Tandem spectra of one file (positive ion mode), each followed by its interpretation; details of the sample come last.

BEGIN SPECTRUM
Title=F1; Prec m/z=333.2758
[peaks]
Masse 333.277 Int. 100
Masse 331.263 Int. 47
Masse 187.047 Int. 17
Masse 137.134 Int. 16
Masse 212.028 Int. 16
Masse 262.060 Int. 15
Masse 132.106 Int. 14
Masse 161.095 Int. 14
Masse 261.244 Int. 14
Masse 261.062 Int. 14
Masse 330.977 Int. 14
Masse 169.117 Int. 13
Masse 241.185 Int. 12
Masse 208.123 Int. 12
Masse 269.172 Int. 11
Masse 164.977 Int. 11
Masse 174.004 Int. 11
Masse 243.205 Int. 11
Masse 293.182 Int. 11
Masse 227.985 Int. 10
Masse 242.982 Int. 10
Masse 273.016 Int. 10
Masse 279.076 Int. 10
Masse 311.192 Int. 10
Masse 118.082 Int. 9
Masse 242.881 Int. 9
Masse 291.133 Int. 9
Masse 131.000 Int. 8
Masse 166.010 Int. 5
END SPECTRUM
Ion formula probably C20H38NaO2+. Another ion of the same compound would help confirm this. Much of the strong signal is not assigned to this ion. tR 151 s.

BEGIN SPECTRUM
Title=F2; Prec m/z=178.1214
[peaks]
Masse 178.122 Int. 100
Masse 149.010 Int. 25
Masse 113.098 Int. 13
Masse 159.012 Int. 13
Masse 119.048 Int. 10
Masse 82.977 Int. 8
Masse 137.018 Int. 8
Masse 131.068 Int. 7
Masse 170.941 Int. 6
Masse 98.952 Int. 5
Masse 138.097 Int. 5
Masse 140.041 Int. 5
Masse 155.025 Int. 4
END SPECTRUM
Losses from the precursor: C3H9N to 119.048. Low-mass fragments fit 113.098 C7H13O+. No confident formula. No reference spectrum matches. tR 167 s.

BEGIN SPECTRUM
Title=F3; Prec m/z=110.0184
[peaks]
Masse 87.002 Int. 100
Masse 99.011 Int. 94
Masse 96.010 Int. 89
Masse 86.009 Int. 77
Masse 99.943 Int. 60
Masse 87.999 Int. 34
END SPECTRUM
Probably not a sample metabolite as such: magnesium adduct ion, MgC2H7O2Na+. This scan alone may not settle the call. (p = 0.80). tR 277 s.

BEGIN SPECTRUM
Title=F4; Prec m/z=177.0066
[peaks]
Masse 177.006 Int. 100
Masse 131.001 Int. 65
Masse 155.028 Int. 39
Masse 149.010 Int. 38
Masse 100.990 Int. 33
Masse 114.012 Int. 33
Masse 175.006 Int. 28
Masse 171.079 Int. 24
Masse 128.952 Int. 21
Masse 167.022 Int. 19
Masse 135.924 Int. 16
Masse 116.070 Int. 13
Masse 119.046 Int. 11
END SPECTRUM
Losses from the precursor: CH2O2 to 131.001. No confident formula. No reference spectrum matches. tR 302 s.

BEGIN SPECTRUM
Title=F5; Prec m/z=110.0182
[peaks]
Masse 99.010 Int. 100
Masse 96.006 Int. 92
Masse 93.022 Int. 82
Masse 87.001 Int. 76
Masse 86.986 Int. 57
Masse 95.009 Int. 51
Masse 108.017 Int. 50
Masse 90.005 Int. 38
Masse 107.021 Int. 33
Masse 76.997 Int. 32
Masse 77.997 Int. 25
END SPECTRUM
Probably not a sample metabolite as such: magnesium adduct ion, MgC2H7O2Na+. This scan alone may not settle the call. (p = 0.80). tR 343 s.

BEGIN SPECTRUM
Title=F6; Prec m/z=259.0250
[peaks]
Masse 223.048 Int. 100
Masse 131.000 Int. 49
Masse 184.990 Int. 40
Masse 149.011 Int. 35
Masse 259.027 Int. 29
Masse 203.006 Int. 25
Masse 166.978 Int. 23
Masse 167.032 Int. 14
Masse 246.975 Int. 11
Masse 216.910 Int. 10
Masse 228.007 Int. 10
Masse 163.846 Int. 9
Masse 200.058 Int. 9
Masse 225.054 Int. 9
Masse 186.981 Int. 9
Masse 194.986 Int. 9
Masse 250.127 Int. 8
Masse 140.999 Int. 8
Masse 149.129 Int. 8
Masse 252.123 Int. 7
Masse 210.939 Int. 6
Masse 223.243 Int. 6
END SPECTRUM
Probably not a sample metabolite as such: iron adduct ion, FeC9H15O5+. (p = 0.80). tR 344 s.

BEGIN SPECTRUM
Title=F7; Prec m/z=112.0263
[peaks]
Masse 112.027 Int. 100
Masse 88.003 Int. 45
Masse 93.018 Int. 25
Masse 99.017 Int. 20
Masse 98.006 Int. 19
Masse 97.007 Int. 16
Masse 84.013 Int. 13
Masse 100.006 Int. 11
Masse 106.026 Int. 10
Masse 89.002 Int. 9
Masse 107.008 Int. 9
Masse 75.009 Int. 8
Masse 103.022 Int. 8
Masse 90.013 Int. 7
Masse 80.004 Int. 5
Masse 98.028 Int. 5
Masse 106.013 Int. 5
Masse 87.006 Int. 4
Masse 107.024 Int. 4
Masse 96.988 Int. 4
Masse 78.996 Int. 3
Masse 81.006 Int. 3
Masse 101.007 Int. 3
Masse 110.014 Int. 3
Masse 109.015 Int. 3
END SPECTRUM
No confident formula. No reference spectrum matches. tR 465 s.

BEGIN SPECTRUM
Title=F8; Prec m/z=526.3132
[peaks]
Masse 341.304 Int. 100 "C21H41O3+"
Masse 526.315 Int. 31 "C24H49NO9P+ precursor"
Masse 508.301 Int. 19 "C24H47NO8P+ (H2O lost)"
Masse 88.041 Int. 17 "C3H6NO2+"
Masse 342.311 Int. 14
Masse 106.048 Int. 13
Masse 155.010 Int. 13 "C3H8O5P+"
Masse 524.208 Int. 11
Masse 421.272 Int. 11 "C21H42O6P+"
Masse 422.291 Int. 11 "C24H40NO5+"
Masse 523.421 Int. 10
Masse 360.169 Int. 9
Masse 339.297 Int. 9
Masse 503.733 Int. 9
Masse 134.074 Int. 8
Masse 266.082 Int. 8
Masse 517.687 Int. 8
Masse 465.270 Int. 8
Masse 524.374 Int. 8
Masse 173.023 Int. 8
Masse 471.246 Int. 8
Masse 494.134 Int. 8
Masse 341.357 Int. 8
Masse 173.063 Int. 7
Masse 523.588 Int. 7
Masse 165.165 Int. 7
Masse 354.301 Int. 7 "C21H40NO3+"
Masse 457.179 Int. 6
Masse 264.139 Int. 6 "C18H18NO+"
Masse 287.143 Int. 6
Masse 364.209 Int. 6
Masse 440.902 Int. 6
Masse 443.331 Int. 6
Masse 451.223 Int. 6
Masse 506.361 Int. 6
Masse 242.048 Int. 6
END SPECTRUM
Probably LPS 18:0, C24H48NO9P, as [M+H]+. (p = 0.74). tR 543 s.

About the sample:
Mass spectrometer: maXis
Sample: run type: blank
Title: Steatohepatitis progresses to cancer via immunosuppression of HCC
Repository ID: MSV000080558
